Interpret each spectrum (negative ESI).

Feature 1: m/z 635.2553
59.0138 (74, C2H3O2-), 71.0138 (41, C3H3O2-), 73.0294 (7, C3H5O2-), 83.0139 (8, C4H3O2-), 85.0295 (19, C4H5O2-), 89.0244 (24, C3H5O3-), 96.9600 (13), 99.0087 (5, C4H3O3-), 101.0244 (37, C4H5O3-), 113.0245 (25, C5H5O3-), 119.0352 (9, C4H7O4-), 125.0242 (5, C6H5O3-), 133.0141 (5, C4H5O5-), 135.0451 (16, C8H7O2-), 138.0681 (7), 143.0349 (6, C6H7O4-), 153.0921 (20, C9H13O2-), 161.0453 (11, C6H9O5-), 179.0350 (17, C9H7O4-), 179.0555 (5), 225.1494 (30, C13H21O3-), 387.2000 (6), 429.2114 (14), 531.2435 (17), 549.2551 (100), 550.2600 (9), 591.2656 (62), 592.2712 (6)
Call: C28H43O16-; most likely C28H44O16 as [M-H]-. No structure assigned. (p = 0.91). Collision energy 27.5.

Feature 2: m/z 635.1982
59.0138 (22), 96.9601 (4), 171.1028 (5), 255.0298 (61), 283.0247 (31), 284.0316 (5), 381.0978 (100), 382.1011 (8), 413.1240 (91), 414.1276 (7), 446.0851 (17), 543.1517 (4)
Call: Best ion formula, uncertain: C30H35O15-. Collision energy 27.5.

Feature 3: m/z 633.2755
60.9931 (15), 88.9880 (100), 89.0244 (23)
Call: Candidate ion formulas, none certain: C34H41N4O6S- (100% of fragment height). Fragments with one fitting formula: 89.0244 C3H5O3-. Commonly read as 89.0244 (lactate), though other structures fit. Collision energy 27.5.

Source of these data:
Species named by the depositors: Boehmeria nivea
MS platform: Q Exactive
Title: Reference metabolome of Boehmeria nivea, several tissues, redundant spectra removed
